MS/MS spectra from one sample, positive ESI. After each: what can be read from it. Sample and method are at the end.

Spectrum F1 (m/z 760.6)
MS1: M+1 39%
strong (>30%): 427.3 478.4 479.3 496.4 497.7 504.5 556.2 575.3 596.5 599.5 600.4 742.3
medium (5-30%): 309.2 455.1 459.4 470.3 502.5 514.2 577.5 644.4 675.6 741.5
Tentatively the lipid PC 34:1 (C42H83NO8P, [M]+). Retention time: 2898 s. CE 35.

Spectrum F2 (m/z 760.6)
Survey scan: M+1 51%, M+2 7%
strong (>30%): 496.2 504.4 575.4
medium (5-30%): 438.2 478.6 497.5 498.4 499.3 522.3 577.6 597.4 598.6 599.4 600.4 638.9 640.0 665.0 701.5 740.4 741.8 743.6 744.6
Best ion formula, uncertain: C42H83NO8P+. Retention time: 2899 s. CE 35.

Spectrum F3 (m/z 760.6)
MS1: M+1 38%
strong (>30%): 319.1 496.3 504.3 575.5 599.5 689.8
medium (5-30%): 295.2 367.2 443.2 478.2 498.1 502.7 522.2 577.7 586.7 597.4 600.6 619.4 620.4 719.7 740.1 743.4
Best ion formula, uncertain: C42H83NO8P+. Retention time: 2901 s. CE 35.

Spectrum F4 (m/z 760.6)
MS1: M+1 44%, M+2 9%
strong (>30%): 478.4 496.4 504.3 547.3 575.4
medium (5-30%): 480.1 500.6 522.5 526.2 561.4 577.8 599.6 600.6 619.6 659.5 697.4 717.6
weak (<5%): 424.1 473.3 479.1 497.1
Best ion formula, uncertain: C42H83NO8P+. Retention time: 2916 s. CE 35.

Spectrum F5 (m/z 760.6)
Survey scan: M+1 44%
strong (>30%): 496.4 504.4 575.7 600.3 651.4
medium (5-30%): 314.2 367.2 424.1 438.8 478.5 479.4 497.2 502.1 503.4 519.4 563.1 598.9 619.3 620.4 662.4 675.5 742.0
Best ion formula, uncertain: C42H83NO8P+. Retention time: 2918 s. CE 35.

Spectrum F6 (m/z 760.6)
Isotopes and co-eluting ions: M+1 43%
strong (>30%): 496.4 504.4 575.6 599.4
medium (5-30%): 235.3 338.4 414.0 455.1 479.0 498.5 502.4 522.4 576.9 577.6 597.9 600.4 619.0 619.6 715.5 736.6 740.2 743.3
Tentatively the lipid PC 34:1 (C42H82NO8P, [M+H]+). Retention time: 2921 s. CE 35.

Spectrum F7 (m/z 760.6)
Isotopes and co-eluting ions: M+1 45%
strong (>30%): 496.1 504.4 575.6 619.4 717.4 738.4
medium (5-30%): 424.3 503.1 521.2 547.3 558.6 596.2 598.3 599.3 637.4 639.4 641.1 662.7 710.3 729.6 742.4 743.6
Best ion formula, uncertain: C42H83NO8P+. Retention time: 2938 s. CE 35.

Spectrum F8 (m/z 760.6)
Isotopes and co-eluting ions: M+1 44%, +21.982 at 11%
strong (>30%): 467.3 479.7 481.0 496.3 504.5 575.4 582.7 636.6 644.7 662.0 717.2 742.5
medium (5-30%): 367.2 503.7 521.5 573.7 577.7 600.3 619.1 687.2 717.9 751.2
Best ion formula, uncertain: C42H83NO8P+. Retention time: 2940 s. CE 35.

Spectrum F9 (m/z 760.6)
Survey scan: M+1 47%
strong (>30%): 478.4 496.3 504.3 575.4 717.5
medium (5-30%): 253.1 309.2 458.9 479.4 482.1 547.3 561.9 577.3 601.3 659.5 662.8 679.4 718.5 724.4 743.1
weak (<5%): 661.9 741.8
Tentatively the lipid PC 34:1 (C42H83NO8P, [M]+). Retention time: 2945 s. CE 35.

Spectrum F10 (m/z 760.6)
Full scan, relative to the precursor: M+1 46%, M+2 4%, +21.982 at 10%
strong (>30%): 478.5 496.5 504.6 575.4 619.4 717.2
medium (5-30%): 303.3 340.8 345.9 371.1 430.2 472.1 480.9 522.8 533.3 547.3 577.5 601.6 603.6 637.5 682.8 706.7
Best ion formula, uncertain: C42H83NO8P+. Retention time: 2949 s. CE 35.

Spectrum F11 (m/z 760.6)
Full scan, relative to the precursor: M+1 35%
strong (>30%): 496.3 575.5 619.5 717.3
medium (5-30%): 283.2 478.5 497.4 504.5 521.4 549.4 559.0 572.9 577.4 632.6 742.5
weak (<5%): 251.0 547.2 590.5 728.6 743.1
Best ion formula, uncertain: C42H83NO8P+. Retention time: 2956 s. CE 35.

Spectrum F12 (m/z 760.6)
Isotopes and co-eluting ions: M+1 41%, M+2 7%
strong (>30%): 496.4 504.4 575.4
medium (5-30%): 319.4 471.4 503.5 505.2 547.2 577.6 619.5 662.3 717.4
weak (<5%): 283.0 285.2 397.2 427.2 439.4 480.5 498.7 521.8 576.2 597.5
Tentatively the lipid PC 34:1 (C42H82NO8P, [M+H]+). A better scan would help confirm this. Retention time: 2969 s. CE 35.

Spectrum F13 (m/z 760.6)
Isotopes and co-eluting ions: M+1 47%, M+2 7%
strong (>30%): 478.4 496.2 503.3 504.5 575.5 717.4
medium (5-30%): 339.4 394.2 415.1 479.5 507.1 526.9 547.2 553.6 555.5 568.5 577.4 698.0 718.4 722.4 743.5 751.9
Best ion formula, uncertain: C42H83NO8P+. A better scan would help confirm this. Retention time: 2970 s. CE 35.

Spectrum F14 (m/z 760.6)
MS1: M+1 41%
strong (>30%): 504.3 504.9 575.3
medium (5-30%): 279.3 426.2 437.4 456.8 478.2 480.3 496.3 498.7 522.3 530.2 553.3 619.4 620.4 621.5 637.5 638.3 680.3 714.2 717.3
Best ion formula, uncertain: C42H83NO8P+. A better scan would help confirm this. Retention time: 2972 s. CE 35.

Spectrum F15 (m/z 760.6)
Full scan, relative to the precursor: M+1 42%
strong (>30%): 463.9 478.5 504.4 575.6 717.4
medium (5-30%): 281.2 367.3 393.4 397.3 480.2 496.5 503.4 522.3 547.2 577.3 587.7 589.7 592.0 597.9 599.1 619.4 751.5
Best ion formula, uncertain: C42H83NO8P+. A better scan would help confirm this. Retention time: 2974 s. CE 35.

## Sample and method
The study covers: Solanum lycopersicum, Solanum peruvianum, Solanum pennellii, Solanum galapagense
Mass spectrometer: LTQ-FT (Thermo Fisher Scientific)
This injection: organism: Solanum lycopersicum; cultivar: Micro-Tom; tissue: fruit
Study: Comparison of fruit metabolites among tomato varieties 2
